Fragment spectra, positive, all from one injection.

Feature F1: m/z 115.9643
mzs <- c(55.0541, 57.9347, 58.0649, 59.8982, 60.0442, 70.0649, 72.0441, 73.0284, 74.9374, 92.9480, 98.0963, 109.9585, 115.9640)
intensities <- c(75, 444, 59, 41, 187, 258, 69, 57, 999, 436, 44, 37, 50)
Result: Probably not a sample metabolite as such: nickel adduct ion, NiC2H4NO+. tR 8.8 min.

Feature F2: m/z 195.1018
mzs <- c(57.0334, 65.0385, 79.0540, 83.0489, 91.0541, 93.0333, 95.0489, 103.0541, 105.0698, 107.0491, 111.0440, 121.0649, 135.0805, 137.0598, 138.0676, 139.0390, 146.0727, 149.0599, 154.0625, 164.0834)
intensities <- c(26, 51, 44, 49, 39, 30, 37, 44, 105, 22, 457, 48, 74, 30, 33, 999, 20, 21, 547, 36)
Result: Ion formula C11H15O3+; adduct and structure open. Likely class: Phenols. tR 8.8 min.
Peak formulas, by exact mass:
  65.0385: C5H5+ (loss of C6H10O3)
  79.0540: C6H7+ (loss of C5H8O3)
  83.0489: C5H7O+ (loss of C6H8O2)
  103.0541: C8H7+ (loss of C3H8O3)
  105.0698: C8H9+ (loss of C3H6O3)
  111.0440: C6H7O2+ (loss of C5H8O)
  121.0649: C8H9O+ (loss of C3H6O2)
  135.0805: C9H11O+ (loss of C2H4O2)
  139.0390: C7H7O3+ (loss of C4H8)
  154.0625: C8H10O3+•

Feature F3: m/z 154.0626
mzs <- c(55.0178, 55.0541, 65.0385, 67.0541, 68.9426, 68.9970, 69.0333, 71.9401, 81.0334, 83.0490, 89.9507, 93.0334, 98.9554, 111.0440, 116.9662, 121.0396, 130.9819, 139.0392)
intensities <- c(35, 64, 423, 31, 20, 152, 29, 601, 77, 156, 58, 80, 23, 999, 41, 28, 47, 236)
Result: Low-mass fragments fit 139.0392 C7H7O3+, 111.0440 C6H7O2+, 93.0334 C6H5O+, 83.0490 C5H7O+, 81.0334 C5H5O+, 65.0385 C5H5+, 55.0541 C4H7+. tR 8.8 min.

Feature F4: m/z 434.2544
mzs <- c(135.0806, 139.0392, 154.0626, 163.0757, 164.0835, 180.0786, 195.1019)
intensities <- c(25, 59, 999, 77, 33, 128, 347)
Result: C24H36NO6+; most likely C24H32O6 as [M+NH4]+. No structure assigned. tR 8.9 min.
Structure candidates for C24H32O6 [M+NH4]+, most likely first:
  C=CCc1cc(OC)c(OC(C)Cc2cc(OC)c(OCC)c(OC)c2)c(OC)c1 (in silico): 0.12
  none of these: 0.88
Peak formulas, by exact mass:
  139.0392: C7H7O3+
  154.0626: C8H10O3+•
  163.0757: C10H11O2+
  180.0786: C10H12O3+•
  195.1019: C11H15O3+

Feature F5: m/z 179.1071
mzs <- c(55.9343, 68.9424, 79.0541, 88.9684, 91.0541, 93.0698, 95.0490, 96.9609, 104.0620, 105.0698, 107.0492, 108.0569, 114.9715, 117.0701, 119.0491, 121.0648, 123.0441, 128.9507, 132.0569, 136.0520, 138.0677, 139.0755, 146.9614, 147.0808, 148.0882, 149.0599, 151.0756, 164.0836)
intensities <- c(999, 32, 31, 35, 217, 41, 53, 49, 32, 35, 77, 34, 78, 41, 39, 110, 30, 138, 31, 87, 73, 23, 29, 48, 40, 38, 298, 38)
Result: C11H15O2+; most likely C11H14O2 as [M+H]+. No structure assigned. Some main peaks are unassigned, so the spectrum may be mixed. tR 8.9 min.

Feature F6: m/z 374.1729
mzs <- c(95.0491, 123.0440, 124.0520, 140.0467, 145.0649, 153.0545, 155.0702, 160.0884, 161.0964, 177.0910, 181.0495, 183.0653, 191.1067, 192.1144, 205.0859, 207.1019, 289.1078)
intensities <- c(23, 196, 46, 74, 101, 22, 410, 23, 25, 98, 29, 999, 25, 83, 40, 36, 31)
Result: Low-mass fragments fit 155.0702 C8H11O3+, 123.0440 C7H7O2+. Formula candidates: C17H29NO6P+ (score 0.15, explains 100%). tR 8.9 min.

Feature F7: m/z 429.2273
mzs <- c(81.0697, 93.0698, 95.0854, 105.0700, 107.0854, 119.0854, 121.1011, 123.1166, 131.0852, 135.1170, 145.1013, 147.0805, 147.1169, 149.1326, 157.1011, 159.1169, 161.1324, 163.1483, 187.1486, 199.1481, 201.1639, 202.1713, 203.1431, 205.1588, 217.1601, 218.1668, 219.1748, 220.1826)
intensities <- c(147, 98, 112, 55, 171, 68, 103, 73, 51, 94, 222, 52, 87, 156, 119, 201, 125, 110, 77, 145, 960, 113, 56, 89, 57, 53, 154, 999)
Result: Best ion formula, uncertain: C25H33O6+. tR 9.0 min.
Peak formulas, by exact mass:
  81.0697: C6H9+
  93.0698: C7H9+
  95.0854: C7H11+
  105.0700: C8H9+
  107.0854: C8H11+
  119.0854: C9H11+
  121.1011: C9H13+
  123.1166: C9H15+
  131.0852: C10H11+
  135.1170: C10H15+
  145.1013: C11H13+
  147.0805: C10H11O+
  147.1169: C11H15+
  149.1326: C11H17+
  157.1011: C12H13+
  159.1169: C12H15+
  161.1324: C12H17+
  163.1483: C12H19+
  187.1486: C14H19+
  199.1481: C15H19+
  201.1639: C15H21+
  202.1713: C15H22+•
  203.1431: C14H19O+
  205.1588: C14H21O+
  219.1748: C15H23O+
  220.1826: C15H24O+•

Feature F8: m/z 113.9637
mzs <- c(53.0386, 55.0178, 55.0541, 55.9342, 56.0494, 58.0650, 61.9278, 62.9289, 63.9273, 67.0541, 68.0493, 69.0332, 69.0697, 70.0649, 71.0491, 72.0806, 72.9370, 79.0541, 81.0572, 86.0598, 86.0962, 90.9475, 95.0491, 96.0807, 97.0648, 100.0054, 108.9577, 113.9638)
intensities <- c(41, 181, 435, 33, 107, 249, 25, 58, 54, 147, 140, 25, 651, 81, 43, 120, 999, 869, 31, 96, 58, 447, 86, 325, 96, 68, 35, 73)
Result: Unassigned. tR 9.0 min.

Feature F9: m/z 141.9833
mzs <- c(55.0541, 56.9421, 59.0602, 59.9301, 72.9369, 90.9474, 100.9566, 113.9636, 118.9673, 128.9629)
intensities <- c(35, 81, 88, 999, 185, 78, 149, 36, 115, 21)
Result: Reads as inorganic or metal-containing ion. tR 9.0 min.

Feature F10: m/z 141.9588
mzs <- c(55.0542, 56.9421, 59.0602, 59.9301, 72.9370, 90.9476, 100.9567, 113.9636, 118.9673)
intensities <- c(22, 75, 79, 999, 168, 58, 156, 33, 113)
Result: Reads as inorganic or metal-containing ion. tR 9.0 min.

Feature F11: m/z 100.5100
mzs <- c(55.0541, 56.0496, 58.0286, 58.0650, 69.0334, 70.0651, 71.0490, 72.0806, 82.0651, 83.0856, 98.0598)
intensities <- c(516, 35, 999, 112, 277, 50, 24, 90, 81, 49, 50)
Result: No confident match or formula. tR 9.1 min.

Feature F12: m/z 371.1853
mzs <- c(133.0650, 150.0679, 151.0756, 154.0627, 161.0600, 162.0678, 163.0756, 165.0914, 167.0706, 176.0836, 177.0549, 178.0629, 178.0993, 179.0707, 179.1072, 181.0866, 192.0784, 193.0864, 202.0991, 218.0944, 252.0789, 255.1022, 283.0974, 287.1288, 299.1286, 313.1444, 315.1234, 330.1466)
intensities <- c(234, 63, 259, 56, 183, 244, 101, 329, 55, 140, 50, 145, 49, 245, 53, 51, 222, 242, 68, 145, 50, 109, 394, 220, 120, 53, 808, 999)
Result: C22H27O5+; most likely C22H26O5 as [M+H]+. No structure assigned. tR 9.1 min.
Peak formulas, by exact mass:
  133.0650: C9H9O+
  151.0756: C9H11O2+
  161.0600: C10H9O2+
  162.0678: C10H10O2+•
  163.0756: C10H11O2+
  165.0914: C10H13O2+
  167.0706: C9H11O3+
  176.0836: C11H12O2+•
  177.0549: C10H9O3+ (loss of C12H18O2)
  178.0629: C10H10O3+•
  179.0707: C10H11O3+ (loss of C12H16O2)
  179.1072: C11H15O2+ (loss of C11H12O3)
  181.0866: C10H13O3+ (loss of C12H14O2)
  192.0784: C11H12O3+•
  193.0864: C11H13O3+ (loss of C11H14O2)
  218.0944: C13H14O3+•
  255.1022: C16H15O3+ (loss of C6H12O2)
  315.1234: C18H19O5+ (loss of C4H8)
  330.1466: C19H22O5+•

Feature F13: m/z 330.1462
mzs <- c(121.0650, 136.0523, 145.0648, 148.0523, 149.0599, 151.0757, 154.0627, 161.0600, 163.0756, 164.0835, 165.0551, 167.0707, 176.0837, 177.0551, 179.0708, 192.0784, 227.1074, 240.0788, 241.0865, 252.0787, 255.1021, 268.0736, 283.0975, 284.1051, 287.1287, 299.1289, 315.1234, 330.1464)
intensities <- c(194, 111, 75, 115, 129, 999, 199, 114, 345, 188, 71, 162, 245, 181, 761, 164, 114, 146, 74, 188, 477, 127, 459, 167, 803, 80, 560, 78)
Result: Low-mass fragments fit 151.0757 C9H11O2+, 121.0650 C8H9O+. Formula candidates: C16H25ClNO4+ (score 0.08, explains 100%). tR 9.1 min.

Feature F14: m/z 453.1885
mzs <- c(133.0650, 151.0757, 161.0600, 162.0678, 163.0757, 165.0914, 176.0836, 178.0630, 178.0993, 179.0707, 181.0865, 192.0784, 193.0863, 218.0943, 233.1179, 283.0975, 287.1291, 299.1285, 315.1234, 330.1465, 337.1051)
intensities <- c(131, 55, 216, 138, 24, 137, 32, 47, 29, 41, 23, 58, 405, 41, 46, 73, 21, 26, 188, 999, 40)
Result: C24H30NaO7+; most likely C24H30O7 as [M+Na]+. No structure assigned. tR 9.1 min.
Structure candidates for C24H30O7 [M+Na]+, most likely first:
  Piperkadsin b, C=CCC1(C(C)C(OC(C)=O)c2ccc(OC)c(OC)c2)C=C(OC)C(OC)=CC1=O: 0.19
  C=CCc1cc(OC)c(OC)cc1OC(C)C(OC(C)=O)c1ccc(OC)c(OC)c1: 0.15
  C=CCc1ccc(OC)c(OC(C)C(OC(C)=O)c2ccc(OC)c(OC)c2)c1OC: 0.04
  none of these: 0.62
Peak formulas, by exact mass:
  133.0650: C9H9O+
  151.0757: C9H11O2+
  161.0600: C10H9O2+
  162.0678: C10H10O2+•
  165.0914: C10H13O2+
  179.0707: C10H11O3+
  193.0863: C11H13O3+
  233.1179: C14H17O3+
  315.1234: C18H19O5+ (loss of C6H11NaO2)
  330.1465: C19H22O5+•
  337.1051: C18H18NaO5+ (loss of C6H12O2)

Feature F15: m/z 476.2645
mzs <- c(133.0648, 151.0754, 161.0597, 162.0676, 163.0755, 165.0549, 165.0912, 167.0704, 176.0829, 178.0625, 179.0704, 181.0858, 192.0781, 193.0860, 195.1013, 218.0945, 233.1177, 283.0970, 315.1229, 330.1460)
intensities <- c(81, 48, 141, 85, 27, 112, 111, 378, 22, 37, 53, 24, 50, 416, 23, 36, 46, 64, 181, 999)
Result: C26H38NO7+; most likely C26H34O7 as [M+NH4]+. No structure assigned. tR 9.1 min.
Peak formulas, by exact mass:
  133.0648: C9H9O+
  151.0754: C9H11O2+
  161.0597: C10H9O2+
  165.0549: C9H9O3+
  165.0912: C10H13O2+
  167.0704: C9H11O3+
  179.0704: C10H11O3+
  193.0860: C11H13O3+
  233.1177: C14H17O3+
  315.1229: C18H19O5+ (loss of C8H19NO2)
  330.1460: C19H22O5+•

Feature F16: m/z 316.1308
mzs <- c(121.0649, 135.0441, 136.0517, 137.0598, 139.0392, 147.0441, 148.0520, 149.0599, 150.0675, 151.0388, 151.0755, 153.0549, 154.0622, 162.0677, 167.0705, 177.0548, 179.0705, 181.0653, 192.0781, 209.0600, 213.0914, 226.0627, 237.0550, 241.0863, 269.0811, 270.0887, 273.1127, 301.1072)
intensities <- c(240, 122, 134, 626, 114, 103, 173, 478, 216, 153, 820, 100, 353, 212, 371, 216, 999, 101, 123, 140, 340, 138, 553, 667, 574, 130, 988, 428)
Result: Probably not a sample metabolite as such: calcium adduct ion, CaC12H24N2O5+. tR 9.2 min.

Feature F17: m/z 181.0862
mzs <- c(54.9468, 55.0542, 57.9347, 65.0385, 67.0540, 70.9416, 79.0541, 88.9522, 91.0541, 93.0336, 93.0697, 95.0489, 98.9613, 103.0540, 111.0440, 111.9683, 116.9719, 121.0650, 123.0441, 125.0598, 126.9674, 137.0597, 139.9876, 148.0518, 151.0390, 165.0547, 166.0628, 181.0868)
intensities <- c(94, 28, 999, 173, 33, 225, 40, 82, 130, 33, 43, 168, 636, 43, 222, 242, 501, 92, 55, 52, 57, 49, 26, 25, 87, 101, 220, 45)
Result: Ion formula C10H13O3+; adduct and structure open. This scan alone may not settle the call. Some main peaks are unassigned, so the spectrum may be mixed. tR 9.2 min.

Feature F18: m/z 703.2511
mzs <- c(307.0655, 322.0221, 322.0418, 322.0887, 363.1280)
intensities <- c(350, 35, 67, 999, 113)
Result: [2M+Na]+ of C20H20O5; a weak lead is Burchellin, C=CCC12C=C(OC)C(=O)C=C1OC(c1ccc3c(c1)OCO3)C2C or something close to it. This ion alone may not settle the call. tR 9.2 min.
Peak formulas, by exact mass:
  307.0655: C11H15O10+
  322.0887: C12H18O10+•
  363.1280: C15H23O10+

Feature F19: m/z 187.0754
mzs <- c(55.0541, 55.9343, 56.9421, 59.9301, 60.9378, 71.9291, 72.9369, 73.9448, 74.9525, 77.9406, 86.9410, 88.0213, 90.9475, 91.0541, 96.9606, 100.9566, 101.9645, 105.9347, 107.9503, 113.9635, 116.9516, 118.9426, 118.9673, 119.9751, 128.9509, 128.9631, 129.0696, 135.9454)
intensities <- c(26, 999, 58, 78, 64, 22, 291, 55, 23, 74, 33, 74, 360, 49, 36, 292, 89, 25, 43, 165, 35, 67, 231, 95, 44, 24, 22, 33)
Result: Reads as inorganic or metal-containing ion. tR 9.2 min.

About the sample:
Species: Piper
MS platform: Orbitrap ID-X
Preparation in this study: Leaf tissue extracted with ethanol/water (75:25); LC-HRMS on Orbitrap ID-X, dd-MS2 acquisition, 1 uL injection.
Sample: extract: ethanol/water 75:25; material: leaf; method: LC-HRMS Orbitrap ID-X, dd-MS2, 1 uL injection
Title: Piper Plants LC-HRMS Screening
